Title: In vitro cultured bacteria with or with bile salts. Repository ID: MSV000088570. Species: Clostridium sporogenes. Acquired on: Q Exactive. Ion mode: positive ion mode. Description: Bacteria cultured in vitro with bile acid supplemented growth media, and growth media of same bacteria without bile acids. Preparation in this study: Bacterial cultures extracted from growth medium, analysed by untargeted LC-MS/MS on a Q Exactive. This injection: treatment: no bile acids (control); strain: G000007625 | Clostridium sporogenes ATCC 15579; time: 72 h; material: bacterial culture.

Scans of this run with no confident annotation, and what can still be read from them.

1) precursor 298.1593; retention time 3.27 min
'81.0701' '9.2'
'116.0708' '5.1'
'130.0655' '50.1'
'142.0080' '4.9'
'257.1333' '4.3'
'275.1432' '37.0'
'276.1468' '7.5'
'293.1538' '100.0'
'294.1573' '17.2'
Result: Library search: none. No confident formula. By mass alone: 116.0708 C5H10NO2+, 81.0701 C6H9+.

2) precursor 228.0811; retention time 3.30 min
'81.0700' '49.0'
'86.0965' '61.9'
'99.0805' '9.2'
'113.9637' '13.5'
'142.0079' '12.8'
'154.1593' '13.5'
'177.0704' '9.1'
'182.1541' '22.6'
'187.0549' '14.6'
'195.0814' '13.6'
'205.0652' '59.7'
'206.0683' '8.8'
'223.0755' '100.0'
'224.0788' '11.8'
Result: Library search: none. No confident formula. By mass alone: 99.0805 C6H11O+, 86.0965 C5H12N+, 81.0700 C6H9+.

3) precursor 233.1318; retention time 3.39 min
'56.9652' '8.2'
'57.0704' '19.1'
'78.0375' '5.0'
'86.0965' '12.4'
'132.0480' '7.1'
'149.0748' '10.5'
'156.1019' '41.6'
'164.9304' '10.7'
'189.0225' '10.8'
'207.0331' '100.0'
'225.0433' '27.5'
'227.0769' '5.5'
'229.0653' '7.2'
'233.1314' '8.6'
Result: Ion formula C10H21N2O2S+; adduct and structure open. This scan alone may not settle the call. Much of the strong signal is not assigned to this ion.

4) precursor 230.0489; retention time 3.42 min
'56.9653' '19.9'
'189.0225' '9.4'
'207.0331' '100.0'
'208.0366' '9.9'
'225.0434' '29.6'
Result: Reads as siloxane background ion. Estimated probability 0.95.

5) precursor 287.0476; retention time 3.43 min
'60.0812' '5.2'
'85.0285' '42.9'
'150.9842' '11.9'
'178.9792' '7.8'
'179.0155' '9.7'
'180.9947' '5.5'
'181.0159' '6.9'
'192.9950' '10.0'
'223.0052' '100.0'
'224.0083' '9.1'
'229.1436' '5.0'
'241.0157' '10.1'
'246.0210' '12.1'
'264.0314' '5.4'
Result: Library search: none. No confident formula. By mass alone: 85.0285 C4H5O2+, 60.0812 C3H10N+.

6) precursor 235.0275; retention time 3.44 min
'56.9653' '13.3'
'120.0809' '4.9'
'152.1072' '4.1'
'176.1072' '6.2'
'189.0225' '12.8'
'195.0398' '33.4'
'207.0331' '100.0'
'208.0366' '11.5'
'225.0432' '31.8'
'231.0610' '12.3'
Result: Reads as siloxane background ion. Estimated probability 0.95.

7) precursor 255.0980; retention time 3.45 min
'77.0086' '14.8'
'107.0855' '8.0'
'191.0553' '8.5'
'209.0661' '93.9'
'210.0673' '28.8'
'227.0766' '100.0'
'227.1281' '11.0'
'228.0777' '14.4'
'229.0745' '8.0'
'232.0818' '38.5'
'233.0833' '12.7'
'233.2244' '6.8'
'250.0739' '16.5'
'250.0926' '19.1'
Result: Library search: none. No confident formula. By mass alone: 107.0855 C8H11+.

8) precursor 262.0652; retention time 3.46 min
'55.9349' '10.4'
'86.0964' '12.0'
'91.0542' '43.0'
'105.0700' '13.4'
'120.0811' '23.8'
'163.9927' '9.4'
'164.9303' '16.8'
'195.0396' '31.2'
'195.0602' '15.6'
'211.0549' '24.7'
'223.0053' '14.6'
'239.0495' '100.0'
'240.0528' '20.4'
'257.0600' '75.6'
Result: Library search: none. No confident formula. By mass alone: 120.0811 C8H10N+, 105.0700 C8H9+, 91.0542 C7H7+.

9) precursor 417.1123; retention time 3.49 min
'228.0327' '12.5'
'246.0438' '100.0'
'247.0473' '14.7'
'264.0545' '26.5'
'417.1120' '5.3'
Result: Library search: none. Candidate ion formulas, none certain: C20H21N2O6S+, score 0.37.

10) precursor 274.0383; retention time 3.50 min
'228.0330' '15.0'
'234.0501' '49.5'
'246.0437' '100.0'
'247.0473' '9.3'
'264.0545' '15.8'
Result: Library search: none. No confident formula. Precursor loses CO to 246.0437, CH2O2 to 228.0330.

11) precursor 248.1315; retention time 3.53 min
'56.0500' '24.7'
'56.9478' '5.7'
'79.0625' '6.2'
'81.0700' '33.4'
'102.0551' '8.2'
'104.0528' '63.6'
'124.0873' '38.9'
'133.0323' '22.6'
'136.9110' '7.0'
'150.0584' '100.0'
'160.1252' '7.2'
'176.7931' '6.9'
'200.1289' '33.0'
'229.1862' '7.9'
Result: Tentatively Met-C6:0, CCCCCC(=O)NC(CCSC)C(=O)O (C11H21NO3S, [M+H]+). Class: Carboxylic acids and derivatives. Estimated probability 0.55.
Possible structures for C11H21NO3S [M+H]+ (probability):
- Met-C6:0, CCCCCC(=O)NC(CCSC)C(=O)O (55%)
- something else (45%)
Assigned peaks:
- 56.0500: C3H6N+
- 81.0700: C6H9+
- 102.0551: C4H8NO2+
- 104.0528: C4H10NS+
- 133.0323: C5H9O2S+
- 150.0584: C5H12NO2S+
- 200.1289: C10H18NO3+

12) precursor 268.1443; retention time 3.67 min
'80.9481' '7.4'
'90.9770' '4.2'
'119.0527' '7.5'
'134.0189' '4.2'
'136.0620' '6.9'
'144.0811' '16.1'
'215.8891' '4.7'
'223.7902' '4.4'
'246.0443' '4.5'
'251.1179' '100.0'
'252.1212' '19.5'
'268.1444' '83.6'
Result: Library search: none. Candidate ion formulas, none certain: C16H18N3O+, score 0.89. Top candidate: [M+H]+ of C16H17N3O. If C16H18N3O+: assigned ions: 251.1179 C16H15N2O+, 144.0811 C10H10N+. Precursor loses NH3 to 251.1179.

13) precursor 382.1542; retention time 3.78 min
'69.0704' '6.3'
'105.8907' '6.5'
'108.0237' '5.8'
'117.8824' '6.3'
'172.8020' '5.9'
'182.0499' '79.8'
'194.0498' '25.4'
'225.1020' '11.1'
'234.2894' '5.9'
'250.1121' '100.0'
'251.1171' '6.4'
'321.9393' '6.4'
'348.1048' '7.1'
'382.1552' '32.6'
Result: Likely CSc1nc(NCC=C(C)C)c2ncn(C3OC(CO)C(O)C3O)c2n1 (C16H23N5O4S, [M+H]+). Class: Purine nucleosides. Estimated probability 0.75.
Possible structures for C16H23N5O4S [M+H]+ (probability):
- CSc1nc(NCC=C(C)C)c2ncn(C3OC(CO)C(O)C3O)c2n1 (75%)
- something else (25%)
Assigned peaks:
- 69.0704: C5H9+ (piece *CC=C(C)C)
- 182.0499: C6H8N5S+
- 194.0498: C7H8N5S+
- 250.1121: C11H16N5S+ (piece *n1cnc2c(NCC=C(C)C)nc(SC)nc21)
- 382.1552: precursor

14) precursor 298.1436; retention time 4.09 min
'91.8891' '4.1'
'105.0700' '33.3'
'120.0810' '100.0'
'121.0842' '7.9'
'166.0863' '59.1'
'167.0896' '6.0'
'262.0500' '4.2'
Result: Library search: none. Candidate ion formulas, none certain: C18H20NO3+, score 0.89. Top candidate: [M+H]+ of C18H19NO3. If C18H20NO3+: fragments: 166.0863 C9H12NO2+, 120.0810 C8H10N+, 105.0700 C8H9+.

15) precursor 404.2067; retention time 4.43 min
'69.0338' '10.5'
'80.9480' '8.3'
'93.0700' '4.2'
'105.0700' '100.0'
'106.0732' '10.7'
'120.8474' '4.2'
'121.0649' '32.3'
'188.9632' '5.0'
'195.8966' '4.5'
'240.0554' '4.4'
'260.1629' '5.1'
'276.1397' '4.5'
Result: Tentatively Cc1ccc(C2OC3COC(c4ccc(C)cc4)OC3C(C(O)CO)O2)cc1 (C22H26O6, [M+NH4]+). Estimated probability 0.61.
Possible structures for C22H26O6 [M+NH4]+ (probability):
- Cc1ccc(C2OC3COC(c4ccc(C)cc4)OC3C(C(O)CO)O2)cc1 (61%)
- something else (39%)
Assigned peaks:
- 69.0338: C4H5O+
- 93.0700: C7H9+
- 105.0700: C8H9+
- 121.0649: C8H9O+
- 276.1397: C19H18NO+
